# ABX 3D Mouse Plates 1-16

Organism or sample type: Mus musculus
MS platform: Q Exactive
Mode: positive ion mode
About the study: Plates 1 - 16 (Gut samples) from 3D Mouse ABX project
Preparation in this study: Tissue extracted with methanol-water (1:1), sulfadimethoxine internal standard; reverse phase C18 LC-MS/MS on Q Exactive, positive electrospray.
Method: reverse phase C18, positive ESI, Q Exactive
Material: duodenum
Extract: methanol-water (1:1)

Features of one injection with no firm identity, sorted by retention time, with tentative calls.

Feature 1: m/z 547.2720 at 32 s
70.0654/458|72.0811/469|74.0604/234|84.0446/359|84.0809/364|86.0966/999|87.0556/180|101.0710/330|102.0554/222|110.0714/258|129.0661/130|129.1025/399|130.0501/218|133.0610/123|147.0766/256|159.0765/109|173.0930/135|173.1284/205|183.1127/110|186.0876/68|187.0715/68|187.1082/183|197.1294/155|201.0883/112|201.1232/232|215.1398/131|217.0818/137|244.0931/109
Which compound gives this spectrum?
Likely formula C22H38N6O10 ([M+H]+, ion C22H39N6O10+). This scan alone may not settle the call. (p = 0.89).
Fragment ions: 70.0654 C4H8N+ | 72.0811 C4H10N+ | 74.0604 C3H8NO+ | 84.0446 C4H6NO+ | 84.0809 C5H10N+ | 86.0966 C5H12N+ | 87.0556 C3H7N2O+ | 101.0710 C4H9N2O+ | 102.0554 C4H8NO2+ | 110.0714 C5H8N3+ | 129.0661 C5H9N2O2+ | 130.0501 C5H8NO3+ | 133.0610 C4H9N2O3+ | 147.0766 C5H11N2O3+ | 159.0765 C6H11N2O3+ | 173.0930 C7H13N2O3+ | 173.1284 C8H17N2O2+ | 183.1127 C9H15N2O2+ | 186.0876 C7H12N3O3+ | 187.0715 C7H11N2O4+ | 187.1082 C8H15N2O3+ | 197.1294 C10H17N2O2+ | 201.0883 C9H9N6+ | 201.1232 C9H17N2O3+ | 215.1398 C10H19N2O3+ | 217.0818 C8H13N2O5+ | 244.0931 C9H14N3O5+

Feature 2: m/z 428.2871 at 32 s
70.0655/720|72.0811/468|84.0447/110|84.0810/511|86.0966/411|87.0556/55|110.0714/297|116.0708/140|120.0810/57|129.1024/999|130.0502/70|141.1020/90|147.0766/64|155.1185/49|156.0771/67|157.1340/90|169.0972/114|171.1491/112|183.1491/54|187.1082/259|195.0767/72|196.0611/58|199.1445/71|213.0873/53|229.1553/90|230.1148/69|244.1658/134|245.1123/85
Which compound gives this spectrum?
Likely formula C20H37N5O5 ([M+H]+, ion C20H38N5O5+). This scan alone may not settle the call. (p = 0.88).
Fragment ions: 70.0655 C4H8N+ | 72.0811 C4H10N+ | 84.0447 C4H6NO+ | 84.0810 C5H10N+ | 86.0966 C5H12N+ | 87.0556 C3H7N2O+ | 110.0714 C5H8N3+ | 116.0708 C5H10NO2+ | 120.0810 C8H10N+ | 130.0502 C5H8NO3+ | 141.1020 C7H13N2O+ | 147.0766 C5H11N2O3+ | 155.1185 C8H15N2O+ | 156.0771 C6H10N3O2+ | 157.1340 C8H17N2O+ | 169.0972 C8H13N2O2+ | 171.1491 C9H19N2O+ | 183.1491 C10H19N2O+ | 187.1082 C8H15N2O3+ | 195.0767 C9H11N2O3+ | 199.1445 C10H19N2O2+ | 213.0873 C9H13N2O4+ | 229.1553 C11H21N2O3+ | 244.1658 C11H22N3O3+

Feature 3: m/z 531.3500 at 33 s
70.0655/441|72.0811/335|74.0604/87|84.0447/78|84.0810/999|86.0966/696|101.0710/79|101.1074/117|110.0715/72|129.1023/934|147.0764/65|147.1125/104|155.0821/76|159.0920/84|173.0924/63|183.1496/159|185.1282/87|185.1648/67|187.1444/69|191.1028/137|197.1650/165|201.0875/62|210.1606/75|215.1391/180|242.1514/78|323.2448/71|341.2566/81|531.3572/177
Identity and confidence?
Likely formula C24H46N6O7 ([M+H]+, ion C24H47N6O7+). Likely class: Carboxylic acids and derivatives. (p = 0.80).
Fragment ions: 70.0655 C4H8N+ | 72.0811 C4H10N+ | 74.0604 C3H8NO+ | 84.0447 C4H6NO+ | 84.0810 C5H10N+ | 86.0966 C5H12N+ | 101.0710 C4H9N2O+ | 101.1074 C5H13N2+ | 110.0715 C5H8N3+ | 147.0764 C5H11N2O3+ | 147.1125 C6H15N2O2+ | 155.0821 C7H11N2O2+ | 159.0920 C10H11N2+ | 173.0924 C7H13N2O3+ | 183.1496 C10H19N2O+ | 185.1282 C9H17N2O2+ | 185.1648 C10H21N2O+ | 187.1444 C9H19N2O2+ | 191.1028 C7H15N2O4+ | 197.1650 C11H21N2O+ | 201.0875 C8H13N2O4+ | 210.1606 C11H20N3O+ | 215.1391 C10H19N2O3+ | 323.2448 C17H31N4O2+

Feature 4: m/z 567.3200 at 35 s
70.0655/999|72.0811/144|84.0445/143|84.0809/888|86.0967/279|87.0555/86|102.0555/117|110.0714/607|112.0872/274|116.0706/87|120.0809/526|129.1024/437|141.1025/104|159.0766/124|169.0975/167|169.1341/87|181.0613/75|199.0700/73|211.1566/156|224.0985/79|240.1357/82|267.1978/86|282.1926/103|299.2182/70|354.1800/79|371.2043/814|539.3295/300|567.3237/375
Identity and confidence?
Small ions: 169.1341 C9H17N2O+, 169.0975 C8H13N2O2+, 159.0766 C6H11N2O3+, 141.1025 C7H13N2O+, 120.0809 C8H10N+, 116.0706 C5H10NO2+, 112.0872 C5H10N3+, 110.0714 C5H8N3+, 102.0555 C4H8NO2+, 87.0555 C3H7N2O+, 86.0967 C5H12N+, 84.0809 C5H10N+, 84.0445 C4H6NO+, 72.0811 C4H10N+, 70.0655 C4H8N+. Commonly read as 120.0809 (phenylalanine immonium), 110.0714 (histidine immonium), 86.0967 (leucine or isoleucine immonium), though other structures fit. No formula scored well. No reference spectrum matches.

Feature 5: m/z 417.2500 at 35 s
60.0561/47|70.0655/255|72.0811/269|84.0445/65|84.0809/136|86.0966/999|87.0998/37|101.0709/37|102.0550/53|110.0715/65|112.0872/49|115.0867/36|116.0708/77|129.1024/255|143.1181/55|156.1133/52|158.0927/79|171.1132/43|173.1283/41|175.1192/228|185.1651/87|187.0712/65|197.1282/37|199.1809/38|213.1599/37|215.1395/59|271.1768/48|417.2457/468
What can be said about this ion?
Small ions: 158.0927 C6H12N3O2+, 156.1133 C7H14N3O+, 143.1181 C7H15N2O+, 116.0708 C5H10NO2+, 110.0715 C5H8N3+, 102.0550 C4H8NO2+, 86.0966 C5H12N+, 84.0809 C5H10N+, 84.0445 C4H6NO+, 72.0811 C4H10N+, 70.0655 C4H8N+. Commonly read as 86.0966 (leucine or isoleucine immonium), 70.0655 (proline immonium), though other structures fit. Ranked ion formulas (unconfirmed): C22H33N4O4+ (score 0.26, explains 100%). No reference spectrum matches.

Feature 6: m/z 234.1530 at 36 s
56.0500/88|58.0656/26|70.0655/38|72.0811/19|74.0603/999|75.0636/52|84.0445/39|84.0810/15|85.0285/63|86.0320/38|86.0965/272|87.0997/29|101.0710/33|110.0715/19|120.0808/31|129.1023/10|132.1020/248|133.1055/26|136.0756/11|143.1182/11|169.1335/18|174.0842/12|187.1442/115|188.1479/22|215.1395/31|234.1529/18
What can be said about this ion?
Likely formula C10H20N2O4 ([M+H]+, ion C10H21N2O4+). Likely class: Carboxylic acids and derivatives. The selected precursor is its M+1 isotope peak. (p = 0.93)

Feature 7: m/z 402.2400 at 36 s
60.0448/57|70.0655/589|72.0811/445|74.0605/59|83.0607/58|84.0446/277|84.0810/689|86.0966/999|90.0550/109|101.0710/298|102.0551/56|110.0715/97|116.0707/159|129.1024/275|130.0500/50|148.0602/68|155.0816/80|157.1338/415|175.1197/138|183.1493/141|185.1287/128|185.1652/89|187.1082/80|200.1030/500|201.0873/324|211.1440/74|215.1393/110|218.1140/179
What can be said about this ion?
Small ions: 157.1338 C8H17N2O+, 155.0816 C7H11N2O2+, 116.0707 C5H10NO2+, 110.0715 C5H8N3+, 102.0551 C4H8NO2+, 101.0710 C4H9N2O+, 90.0550 C3H8NO2+, 86.0966 C5H12N+, 84.0810 C5H10N+, 84.0446 C4H6NO+, 83.0607 C4H7N2+, 74.0605 C3H8NO+, 72.0811 C4H10N+, 70.0655 C4H8N+, 60.0448 C2H6NO+. Commonly read as 86.0966 (leucine or isoleucine immonium), 84.0810 (lysine or pipecolate immonium), 84.0446 (glutamate or glutamine fragment), though other structures fit. No formula scored well. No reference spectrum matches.

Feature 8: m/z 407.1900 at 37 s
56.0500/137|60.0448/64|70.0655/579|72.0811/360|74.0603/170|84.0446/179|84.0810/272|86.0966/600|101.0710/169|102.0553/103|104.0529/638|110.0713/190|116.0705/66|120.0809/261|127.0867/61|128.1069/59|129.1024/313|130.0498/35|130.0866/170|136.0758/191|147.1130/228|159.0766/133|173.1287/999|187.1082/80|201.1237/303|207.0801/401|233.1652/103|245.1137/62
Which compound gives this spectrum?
Best ion formula, uncertain: C17H28N4NaO6+. Another ion of the same compound would help confirm this. (p = 0.89).
Fragment ions: 56.0500 C3H6N+ | 60.0448 C2H6NO+ | 70.0655 C4H8N+ | 72.0811 C4H10N+ | 74.0603 C3H8NO+ | 84.0446 C4H6NO+ | 84.0810 C5H10N+ | 86.0966 C5H12N+ | 101.0710 C4H9N2O+ | 102.0553 C4H8NO2+ | 110.0713 C5H8N3+ | 116.0705 C5H10NO2+ | 120.0809 C8H10N+ | 127.0867 C6H11N2O+ | 128.1069 C7H14NO+ | 130.0866 C6H12NO2+ | 136.0758 C8H10NO+ | 147.1130 C6H15N2O2+ | 159.0766 C6H11N2O3+ | 173.1287 C8H17N2O2+ | 187.1082 C8H15N2O3+ | 201.1237 C9H17N2O3+ | 207.0801 C15H11O+ | 233.1652 C14H21N2O+ | 245.1137 C10H17N2O5+

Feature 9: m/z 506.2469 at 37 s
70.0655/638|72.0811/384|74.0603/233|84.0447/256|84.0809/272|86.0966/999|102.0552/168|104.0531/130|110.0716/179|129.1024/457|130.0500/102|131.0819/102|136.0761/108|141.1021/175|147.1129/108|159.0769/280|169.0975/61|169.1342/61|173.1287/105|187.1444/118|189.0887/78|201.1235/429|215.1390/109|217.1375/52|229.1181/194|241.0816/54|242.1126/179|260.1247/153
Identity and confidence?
Best ion formula, uncertain: C20H36N5O10+. (p = 0.65).
Fragment ions: 70.0655 C4H8N+ | 72.0811 C4H10N+ | 74.0603 C3H8NO+ | 84.0447 C4H6NO+ | 84.0809 C5H10N+ | 86.0966 C5H12N+ | 102.0552 C4H8NO2+ | 110.0716 C5H8N3+ | 130.0500 C5H8NO3+ | 131.0819 C5H11N2O2+ | 136.0761 C8H10NO+ | 141.1021 C7H13N2O+ | 147.1129 C6H15N2O2+ | 159.0769 C6H11N2O3+ | 169.0975 C8H13N2O2+ | 169.1342 C9H17N2O+ | 173.1287 C8H17N2O2+ | 187.1444 C9H19N2O2+ | 201.1235 C9H17N2O3+ | 215.1390 C10H19N2O3+ | 229.1181 C10H17N2O4+ | 241.0816 C10H13N2O5+ | 260.1247 C10H18N3O5+

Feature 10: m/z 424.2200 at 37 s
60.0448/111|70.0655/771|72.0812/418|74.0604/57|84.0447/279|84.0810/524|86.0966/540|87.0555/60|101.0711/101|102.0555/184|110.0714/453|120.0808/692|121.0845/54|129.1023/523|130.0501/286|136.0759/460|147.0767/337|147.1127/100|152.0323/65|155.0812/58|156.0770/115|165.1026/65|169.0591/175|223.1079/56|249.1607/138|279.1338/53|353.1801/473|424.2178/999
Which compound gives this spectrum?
Small ions: 165.1026 C9H13N2O+, 156.0770 C6H10N3O2+, 147.1127 C6H15N2O2+, 147.0767 C5H11N2O3+, 136.0759 C8H10NO+, 130.0501 C5H8NO3+, 120.0808 C8H10N+, 110.0714 C5H8N3+, 102.0555 C4H8NO2+, 101.0711 C4H9N2O+, 87.0555 C3H7N2O+, 86.0966 C5H12N+, 84.0810 C5H10N+, 84.0447 C4H6NO+, 74.0604 C3H8NO+, 72.0812 C4H10N+, 70.0655 C4H8N+, 60.0448 C2H6NO+. Commonly read as 136.0759 (tyrosine immonium), 120.0808 (phenylalanine immonium), 110.0714 (histidine immonium), though other structures fit. No formula scored well. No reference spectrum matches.

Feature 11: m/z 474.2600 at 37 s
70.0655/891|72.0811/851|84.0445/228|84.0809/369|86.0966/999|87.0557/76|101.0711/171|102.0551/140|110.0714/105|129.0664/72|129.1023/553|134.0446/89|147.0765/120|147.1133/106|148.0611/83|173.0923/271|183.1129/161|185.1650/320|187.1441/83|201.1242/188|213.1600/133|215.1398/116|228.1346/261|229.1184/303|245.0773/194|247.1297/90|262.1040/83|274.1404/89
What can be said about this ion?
Small ions: 173.0923 C7H13N2O3+, 147.1133 C6H15N2O2+, 147.0765 C5H11N2O3+, 129.0664 C5H9N2O2+, 110.0714 C5H8N3+, 102.0551 C4H8NO2+, 101.0711 C4H9N2O+, 87.0557 C3H7N2O+, 86.0966 C5H12N+, 84.0809 C5H10N+, 84.0445 C4H6NO+, 72.0811 C4H10N+, 70.0655 C4H8N+. Commonly read as 86.0966 (leucine or isoleucine immonium), 84.0809 (lysine or pipecolate immonium), 84.0445 (glutamate or glutamine fragment), though other structures fit. Ranked ion formulas (unconfirmed): C25H36N3O6+ (score 0.42, explains 100%). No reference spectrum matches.

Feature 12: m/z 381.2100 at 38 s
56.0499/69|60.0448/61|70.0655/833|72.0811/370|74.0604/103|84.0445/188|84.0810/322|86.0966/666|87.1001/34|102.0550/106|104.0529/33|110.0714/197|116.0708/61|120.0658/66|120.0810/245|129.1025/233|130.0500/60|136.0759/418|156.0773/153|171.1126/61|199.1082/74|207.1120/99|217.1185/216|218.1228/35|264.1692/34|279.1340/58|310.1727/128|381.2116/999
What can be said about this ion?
Small ions: 136.0759 C8H10NO+, 130.0500 C5H8NO3+, 120.0810 C8H10N+, 120.0658 C4H10NO3+, 116.0708 C5H10NO2+, 110.0714 C5H8N3+, 102.0550 C4H8NO2+, 86.0966 C5H12N+, 84.0810 C5H10N+, 84.0445 C4H6NO+, 74.0604 C3H8NO+, 72.0811 C4H10N+, 70.0655 C4H8N+, 60.0448 C2H6NO+, 56.0499 C3H6N+. Commonly read as 136.0759 (tyrosine immonium), 120.0810 (phenylalanine immonium), 110.0714 (histidine immonium), though other structures fit. No formula scored well. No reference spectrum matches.

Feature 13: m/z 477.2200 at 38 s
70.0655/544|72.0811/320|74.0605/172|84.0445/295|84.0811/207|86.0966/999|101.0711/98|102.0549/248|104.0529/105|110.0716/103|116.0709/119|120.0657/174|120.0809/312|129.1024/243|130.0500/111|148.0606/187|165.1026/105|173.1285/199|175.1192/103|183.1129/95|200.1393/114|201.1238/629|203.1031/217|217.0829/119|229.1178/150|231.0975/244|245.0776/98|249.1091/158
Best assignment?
Best ion formula, uncertain: C23H30N6NaO4+. Another ion of the same compound would help confirm this. (p = 0.62).
Fragment ions: 70.0655 C4H8N+ | 72.0811 C4H10N+ | 74.0605 C3H8NO+ | 84.0445 C4H6NO+ | 84.0811 C5H10N+ | 86.0966 C5H12N+ | 101.0711 C4H9N2O+ | 102.0549 C4H8NO2+ | 110.0716 C5H8N3+ | 116.0709 C5H10NO2+ | 120.0657 C4H10NO3+ | 120.0809 C8H10N+ | 130.0500 C5H8NO3+ | 148.0606 C5H10NO4+ | 165.1026 C9H13N2O+ | 173.1285 C8H17N2O2+ | 175.1192 C6H15N4O2+ | 183.1129 C9H15N2O2+ | 200.1393 C9H18N3O2+ | 201.1238 C9H17N2O3+ | 203.1031 C8H15N2O4+ | 231.0975 C8H12N6NaO+

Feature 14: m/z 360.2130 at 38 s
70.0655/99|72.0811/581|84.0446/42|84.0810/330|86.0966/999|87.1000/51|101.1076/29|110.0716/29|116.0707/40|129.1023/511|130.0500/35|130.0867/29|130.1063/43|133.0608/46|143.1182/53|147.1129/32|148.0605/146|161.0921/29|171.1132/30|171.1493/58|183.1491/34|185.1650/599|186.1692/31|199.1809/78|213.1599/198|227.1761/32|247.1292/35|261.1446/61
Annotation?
Tentatively Leu-Val-Glu, CC(C)CC(N)C(=O)NC(C(=O)NC(CCC(=O)O)C(=O)O)C(C)C or a related isomer (C16H29N3O6, [M+H]+). Likely class: Polypeptides. (p = 0.51).
Fragment ions: 70.0655 C4H8N+ | 72.0811 C4H10N+ | 84.0446 C4H6NO+ | 84.0810 C5H10N+ | 86.0966 C5H12N+ | 116.0707 C5H10NO2+ | 133.0608 C4H9N2O3+ | 143.1182 C7H15N2O+ | 148.0605 C5H10NO4+ | 171.1493 C9H19N2O+ | 185.1650 C10H21N2O+ | 199.1809 C11H23N2O+ | 213.1599 C11H21N2O2+ | 261.1446 C11H21N2O5+ (loss of C5H9NO)
Possible structures for C16H29N3O6 [M+H]+ (probability): 0.06 Val-Ile-Glu, CCC(C)C(NC(=O)C(N)C(C)C)C(=O)NC(CCC(=O)O)C(=O)O | 0.04 Leu-Val-Glu, CC(C)CC(N)C(=O)NC(C(=O)NC(CCC(=O)O)C(=O)O)C(C)C | 0.04 Ile-Val-Glu, CCC(C)C(N)C(=O)NC(C(=O)NC(CCC(=O)O)C(=O)O)C(C)C | 0.86 something else

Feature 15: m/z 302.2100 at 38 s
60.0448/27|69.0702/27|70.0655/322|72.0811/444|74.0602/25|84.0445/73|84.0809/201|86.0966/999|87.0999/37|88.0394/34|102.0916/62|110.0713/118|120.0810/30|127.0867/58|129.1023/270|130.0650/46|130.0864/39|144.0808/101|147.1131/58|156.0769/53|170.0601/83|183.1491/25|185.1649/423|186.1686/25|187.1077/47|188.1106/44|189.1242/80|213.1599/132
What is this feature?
Small ions: 144.0808 C10H10N+, 110.0713 C5H8N3+, 102.0916 C5H12NO+, 86.0966 C5H12N+, 84.0809 C5H10N+, 84.0445 C4H6NO+, 72.0811 C4H10N+, 70.0655 C4H8N+. Commonly read as 86.0966 (leucine or isoleucine immonium), 84.0809 (lysine or pipecolate immonium), 70.0655 (proline immonium), though other structures fit. No formula scored well. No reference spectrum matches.

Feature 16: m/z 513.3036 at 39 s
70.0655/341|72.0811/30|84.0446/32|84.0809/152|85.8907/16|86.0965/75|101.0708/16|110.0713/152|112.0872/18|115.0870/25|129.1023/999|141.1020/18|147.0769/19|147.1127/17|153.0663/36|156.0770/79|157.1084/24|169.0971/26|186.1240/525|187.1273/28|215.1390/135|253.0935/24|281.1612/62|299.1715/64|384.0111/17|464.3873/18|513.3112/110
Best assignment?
Best ion formula, uncertain: C23H41N6O7+. Another ion of the same compound would help confirm this. (p = 0.54).
Fragment ions: 70.0655 C4H8N+ | 84.0809 C5H10N+ | 86.0965 C5H12N+ | 110.0713 C5H8N3+ | 156.0770 C6H10N3O2+ | 186.1240 C8H16N3O2+ | 215.1390 C10H19N2O3+ | 281.1612 C13H21N4O3+ | 299.1715 C13H23N4O4+

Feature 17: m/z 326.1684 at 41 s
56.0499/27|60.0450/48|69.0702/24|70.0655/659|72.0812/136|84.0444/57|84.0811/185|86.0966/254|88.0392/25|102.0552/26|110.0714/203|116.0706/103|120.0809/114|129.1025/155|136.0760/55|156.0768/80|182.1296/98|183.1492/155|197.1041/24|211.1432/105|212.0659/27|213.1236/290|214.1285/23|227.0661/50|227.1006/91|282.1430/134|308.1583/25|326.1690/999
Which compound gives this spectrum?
Likely formula C13H25N3O5 ([M+Na]+, ion C13H25N3NaO5+). (p = 0.71).
Fragment ions: 56.0499 C3H6N+ | 60.0450 C2H6NO+ | 70.0655 C4H8N+ | 72.0812 C4H10N+ | 84.0444 C4H6NO+ | 84.0811 C5H10N+ | 86.0966 C5H12N+ | 110.0714 C5H8N3+ | 116.0706 C5H10NO2+ | 120.0809 C8H10N+ | 136.0760 C8H10NO+ | 156.0768 C6H10N3O2+ | 182.1296 C9H16N3O+ | 183.1492 C10H19N2O+ | 213.1236 C10H17N2O3+ | 227.1006 C8H16N2NaO4+ (loss of C5H9NO) | 282.1430 C11H21N3NaO4+ (loss of C2H4O) | 326.1690 precursor

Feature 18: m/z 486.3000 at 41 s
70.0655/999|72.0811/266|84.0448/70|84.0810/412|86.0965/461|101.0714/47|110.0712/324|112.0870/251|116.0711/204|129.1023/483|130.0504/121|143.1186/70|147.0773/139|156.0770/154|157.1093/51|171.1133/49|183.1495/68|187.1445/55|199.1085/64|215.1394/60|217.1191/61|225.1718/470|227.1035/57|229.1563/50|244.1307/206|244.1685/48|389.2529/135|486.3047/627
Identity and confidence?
Small ions: 156.0770 C6H10N3O2+, 143.1186 C7H15N2O+, 130.0504 C5H8NO3+, 116.0711 C5H10NO2+, 112.0870 C5H10N3+, 110.0712 C5H8N3+, 86.0965 C5H12N+, 84.0810 C5H10N+, 84.0448 C4H6NO+, 72.0811 C4H10N+, 70.0655 C4H8N+. Commonly read as 110.0712 (histidine immonium), 86.0965 (leucine or isoleucine immonium), 84.0810 (lysine or pipecolate immonium), though other structures fit. Ranked ion formulas (unconfirmed): C24H44N3O5S+ (score 0.08, explains 96%). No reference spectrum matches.

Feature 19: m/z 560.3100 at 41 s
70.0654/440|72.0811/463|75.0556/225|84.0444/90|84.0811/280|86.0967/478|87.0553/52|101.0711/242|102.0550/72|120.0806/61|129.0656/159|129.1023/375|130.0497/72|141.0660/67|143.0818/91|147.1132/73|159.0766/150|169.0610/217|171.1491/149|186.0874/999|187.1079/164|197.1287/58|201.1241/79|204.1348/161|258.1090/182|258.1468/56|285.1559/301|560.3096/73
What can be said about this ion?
Small ions: 169.0610 C7H9N2O3+, 159.0766 C6H11N2O3+, 147.1132 C6H15N2O2+, 143.0818 C6H11N2O2+, 141.0660 C6H9N2O2+, 130.0497 C5H8NO3+, 129.0656 C5H9N2O2+, 120.0806 C8H10N+, 102.0550 C4H8NO2+, 101.0711 C4H9N2O+, 87.0553 C3H7N2O+, 86.0967 C5H12N+, 84.0811 C5H10N+, 84.0444 C4H6NO+, 75.0556 C2H7N2O+, 72.0811 C4H10N+, 70.0654 C4H8N+. Commonly read as 86.0967 (leucine or isoleucine immonium), 84.0811 (lysine or pipecolate immonium), 70.0654 (proline immonium), though other structures fit. No formula scored well. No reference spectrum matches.
